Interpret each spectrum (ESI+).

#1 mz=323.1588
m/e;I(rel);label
80.0531;5;
84.0806;5;C5H10N+
103.0531;12;C8H7+
124.0821;9;
136.0735;100;
137.0795;9;
140.0749;7;
142.0660;5;
164.0701;46;C9H10NO2+
166.0798;7;
176.1366;6;
184.0726;11;
199.0446;6;
205.0132;7;
231.0963;5;C9H15N2O5+ (C7H8 lost)
237.0151;6;
257.0778;6;
273.0544;8;
Best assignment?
Ion formula probably C16H23N2O5+. Confidence 0.62. It comes off at 3.5 min.

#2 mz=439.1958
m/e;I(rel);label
98.0598;25;C5H8NO+
114.1014;9;C5H12N3+
115.0852;11;C5H11N2O+
157.1082;32;C6H13N4O+
171.0425;10;C11H7O2+
176.1062;8;C11H14NO+
219.0775;12;
237.0906;22;C16H13O2+
239.1037;13;
247.0726;22;
263.0680;15;C17H11O3+
265.0832;100;
266.0864;18;
281.0773;8;
283.0908;14;
291.0623;34;C18H11O4+
292.0681;12;
439.1929;28;precursor
What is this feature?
[M+H]+ of C23H26N4O5; a weak lead is NC(N)=NCCCCNC(=O)C1c2cc(C=CC(=O)O)ccc2OC1c1ccc(O)cc1 or something close to it. Confidence 0.51. It comes off at 3.8 min.
Chance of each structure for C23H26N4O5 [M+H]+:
NC(N)=NCCCCNC(=O)C1c2cc(C=CC(=O)O)ccc2OC1c1ccc(O)cc1: 0.38
NC(N)=NCCCCNC(=O)C=Cc1ccc2c(c1)C(C(=O)O)C(c1ccc(O)cc1)O2: 0.07
N=C(N)NCCCCNC(=O)C1C(=Cc2ccc(O)cc2)C(=O)OC1c1ccc(O)cc1 (in silico): 0.03
other: 0.52

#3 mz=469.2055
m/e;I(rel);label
98.0594;20;C5H8NO+
114.1018;8;C5H12N3+
115.0857;8;C5H11N2O+
157.1076;57;C6H13N4O+
235.0735;15;C16H11O2+
253.0843;9;C16H13O3+
263.0700;11;C17H11O3+
267.0998;29;C17H15O3+
269.1182;10;
277.0821;17;
293.0789;15;C18H13O4+
295.0950;100;C18H15O4+
296.0652;9;C15H10N3O4+
296.0984;18;
311.0873;8;C18H15O5+
313.1053;22;C18H17O5+
321.0719;28;C19H13O5+
469.2082;49;precursor
What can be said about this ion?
Ion C24H29N4O6+, likely [M+H]+ of C24H28N4O6; structure open. Confidence 0.84. It comes off at 3.8 min.

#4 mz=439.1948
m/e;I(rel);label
98.0607;27;C5H8NO+
115.0853;9;C5H11N2O+
157.1081;27;C6H13N4O+
171.0432;11;C11H7O2+
176.1058;7;C11H14NO+
209.0938;6;
219.0789;11;C16H11O+
237.0902;25;C16H13O2+
239.1054;11;C16H15O2+
247.0735;23;C17H11O2+
263.0673;17;
265.0837;100;C17H13O3+
266.0880;17;
281.0779;9;
283.0937;12;C17H15O4+
291.0629;42;C18H11O4+
292.0637;6;
439.1940;27;precursor
What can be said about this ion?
[M+H]+ of C23H26N4O5; a weak lead is NC(N)=NCCCCNC(=O)C1c2cc(C=CC(=O)O)ccc2OC1c1ccc(O)cc1 or something close to it. Confidence 0.51. It comes off at 3.8 min.
Chance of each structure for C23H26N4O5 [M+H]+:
NC(N)=NCCCCNC(=O)C1c2cc(C=CC(=O)O)ccc2OC1c1ccc(O)cc1: 0.38
NC(N)=NCCCCNC(=O)C=Cc1ccc2c(c1)C(C(=O)O)C(c1ccc(O)cc1)O2: 0.07
N=C(N)NCCCCNC(=O)C1C(=Cc2ccc(O)cc2)C(=O)OC1c1ccc(O)cc1 (in silico): 0.03
other: 0.52

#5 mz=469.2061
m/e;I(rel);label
98.0582;32;
114.0993;14;
115.0849;18;C5H11N2O+
147.0430;47;C9H7O2+
157.1065;90;C6H13N4O+
183.1116;18;C9H15N2O2+
204.1006;40;C12H14NO2+
263.0683;16;C17H11O3+
267.0993;43;C17H15O3+
269.1120;16;C12H17N2O5+
277.0852;19;C18H13O3+
293.0791;17;C18H13O4+
295.0943;100;C18H15O4+
313.1018;32;
321.0723;37;C19H13O5+
324.2245;30;
453.2337;18;
469.2045;51;precursor
Annotation?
Ion C24H29N4O6+, likely [M+H]+ of C24H28N4O6; structure open. Confidence 0.80. It comes off at 3.6 min.

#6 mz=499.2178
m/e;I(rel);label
98.0614;20;
114.1028;18;C5H12N3+
115.0887;15;
129.1033;13;
137.0606;16;
157.1066;100;C6H13N4O+
177.0520;40;
185.1637;14;C10H21N2O+
201.0514;19;
206.1149;19;
255.0670;14;
265.0849;16;C17H13O3+
293.0778;29;
299.1218;32;C13H19N2O6+
325.1018;65;C14H17N2O7+
326.1078;18;
351.0790;35;
499.2143;43;precursor
What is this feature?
Ion C25H31N4O7+, likely [M+H]+ of C25H30N4O7; structure open. This scan alone may not settle the call. Confidence 0.73. It comes off at 3.8 min.
Chance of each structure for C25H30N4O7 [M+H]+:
COc1cc(C2Oc3c(OC)cc(C=CC(=O)O)cc3C2C(=O)NCCCCNC(=N)N)ccc1O (in silico): 0.10
other: 0.90

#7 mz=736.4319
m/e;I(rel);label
89.0605;30;C4H9O2+
99.0445;25;C5H7O2+
111.0426;16;C6H7O2+
131.0687;15;C6H11O3+
133.0841;100;C6H13O3+
155.0710;51;
173.0787;11;C8H13O4+
177.1099;45;C8H17O4+
178.1124;12;
195.1235;17;
217.1041;13;C10H17O5+
221.1346;21;
261.1297;12;C12H21O6+
287.1458;14;C14H23O6+
305.1545;22;C21H21O2+
349.1859;13;
719.4071;33;C32H63O17+ (NH3 lost)
736.4294;18;precursor
Annotation?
Ion formula probably C32H66NO17+. Confidence 0.56. It comes off at 3.7 min.

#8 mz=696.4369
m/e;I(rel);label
87.0428;10;C4H7O2+
89.0598;22;C4H9O2+ (*CCOCCO)
120.0823;7;
133.0856;100;C6H13O3+ (*CCOCCOCCO)
134.0868;12;
136.0728;9;
177.1102;48;C8H17O4+ (*CCOCCOCCOCCO)
209.0978;10;
209.1233;7;
221.1314;9;C17H17+
229.0932;10;
229.1139;10;
272.1717;14;
283.1667;9;C19H23O2+
289.1114;8;C9H21O10+
296.1543;8;
309.1887;10;C14H29O7+ (*CCOCCOCCOCCOCCOCCOCCO)
679.4028;22;C30H63O16+ (NH3 lost)
Identity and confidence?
[M+NH4]+ of C30H62O16, probably HO-PEG15-OH, OCCOCCOCCOCCOCCOCCOCCOCCOCCOCCOCCOCCOCCOCCOCCO. Confidence 0.89. It comes off at 3.7 min.
Chance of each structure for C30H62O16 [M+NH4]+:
HO-PEG15-OH, OCCOCCOCCOCCOCCOCCOCCOCCOCCOCCOCCOCCOCCOCCOCCO: 0.89
other: 0.11

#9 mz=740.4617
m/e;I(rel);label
89.0620;26;
110.0588;9;
133.0857;100;C6H13O3+
175.0969;15;C8H15O4+
177.0559;21;
177.1126;78;C8H17O4+
180.1108;9;
187.0729;10;C12H11O2+
219.1224;12;C10H19O5+
221.1376;29;C10H21O5+
340.1059;8;
382.1594;9;
415.2474;9;
723.4431;26;
724.4474;14;
737.3867;9;
738.2830;9;
740.4645;25;precursor
What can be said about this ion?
Ion formula probably C32H70NO17+. Confidence 0.76. It comes off at 3.7 min.

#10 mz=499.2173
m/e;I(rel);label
114.1023;23;C5H12N3+
115.0865;26;C5H11N2O+
120.0802;22;C8H10N+
137.0580;17;C8H9O2+
157.1080;100;C6H13N4O+
177.0519;25;
201.0512;20;
234.1107;36;C13H16NO3+
265.0906;24;C11H13N4O4+
293.0817;22;C18H13O4+
307.0966;17;C19H15O4+
310.0800;18;C16H12N3O4+
325.1034;80;
326.1033;17;C18H16NO5+
343.1120;19;
351.0853;16;C20H15O6+
369.0948;18;C20H17O7+
499.2143;49;precursor
What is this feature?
Ion C25H31N4O7+, likely [M+H]+ of C25H30N4O7; structure open. This scan alone may not settle the call. Confidence 0.72. It comes off at 3.8 min.
Chance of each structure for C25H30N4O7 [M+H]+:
COc1cc(C2Oc3c(OC)cc(C=CC(=O)O)cc3C2C(=O)NCCCCNC(=N)N)ccc1O (in silico): 0.10
other: 0.90

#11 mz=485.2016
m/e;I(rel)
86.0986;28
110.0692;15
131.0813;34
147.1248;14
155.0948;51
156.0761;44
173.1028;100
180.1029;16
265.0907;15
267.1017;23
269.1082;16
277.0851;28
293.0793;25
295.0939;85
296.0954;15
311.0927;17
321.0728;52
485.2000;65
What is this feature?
Formula: undetermined. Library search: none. It comes off at 3.8 min.

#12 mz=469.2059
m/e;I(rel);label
98.0599;31;C5H8NO+
115.0891;16;
157.1073;56;C6H13N4O+
177.0545;15;C10H9O3+
183.1121;46;C9H15N2O2+
197.1284;16;C10H17N2O2+
206.1146;25;
263.0717;16;
267.0987;48;
268.1014;16;
269.1132;14;C12H17N2O5+
277.0835;14;C18H13O3+
293.0777;26;
295.0963;100;C18H15O4+
296.0966;32;
313.1033;19;C18H17O5+
321.0699;24;
469.2031;55;precursor
Which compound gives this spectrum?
Ion C24H29N4O6+, likely [M+H]+ of C24H28N4O6; structure open. Confidence 0.80. It comes off at 3.6 min.

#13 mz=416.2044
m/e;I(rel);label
107.0480;19;C7H7O+
121.0286;22;C7H5O2+
159.0424;11;C10H7O2+
165.0530;100;C9H9O3+
166.0549;9;
192.0377;7;
203.0685;6;C12H11O3+
207.0637;93;C11H11O4+
208.0712;7;
209.0714;10;
211.0707;15;
219.0596;7;
239.0679;13;C15H11O3+
251.0872;39;
253.0894;7;
271.0941;8;C16H15O4+
357.1287;61;C20H21O6+ (C3H9N lost)
358.1367;12;
What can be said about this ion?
Ion formula probably C23H30NO6+. Confidence 0.55. It comes off at 3.8 min.

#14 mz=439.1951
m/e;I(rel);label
98.0622;13;
136.0771;10;
145.0244;8;C4H5N2O4+
157.1084;24;C6H13N4O+
176.1056;10;C11H14NO+
183.1450;9;
185.1606;12;
212.1242;10;C6H18N3O5+
229.1505;13;
237.0895;21;C16H13O2+
247.0727;19;
265.0830;100;
266.0828;15;
283.0888;10;
291.0692;33;C12H11N4O5+
292.0682;10;C16H10N3O3+
404.1579;8;C23H22N3O4+ (H2O + NH3 lost)
439.1931;36;precursor
Identity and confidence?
Ion formula probably C23H27N4O5+. Confidence 0.52. It comes off at 3.7 min.

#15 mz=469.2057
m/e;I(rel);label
98.0597;24;C5H8NO+
115.0859;14;C5H11N2O+
157.1068;69;C6H13N4O+
235.0728;15;
253.0830;8;
263.0669;12;
267.0985;31;
269.1149;10;C17H17O3+
277.0826;16;
293.0781;18;C18H13O4+
295.0926;100;
296.0655;7;C15H10N3O4+
296.0964;19;
311.0882;8;C18H15O5+
313.1025;19;
321.0720;30;C19H13O5+
451.1927;7;C24H27N4O5+ (H2O lost)
469.2034;43;precursor
Annotation?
Ion C24H29N4O6+, likely [M+H]+ of C24H28N4O6; structure open. Confidence 0.85. It comes off at 3.9 min.

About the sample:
The study covers: Homo sapiens, Bacteria
MS platform: Orbitrap Fusion
Preparation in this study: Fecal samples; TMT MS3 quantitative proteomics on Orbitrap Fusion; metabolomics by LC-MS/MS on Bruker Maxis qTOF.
Title: UC Severity Multiomics MSV000082094
Keywords: Ulcerative Colitis, Metaproteomics, Quantitative Proteomics
Repository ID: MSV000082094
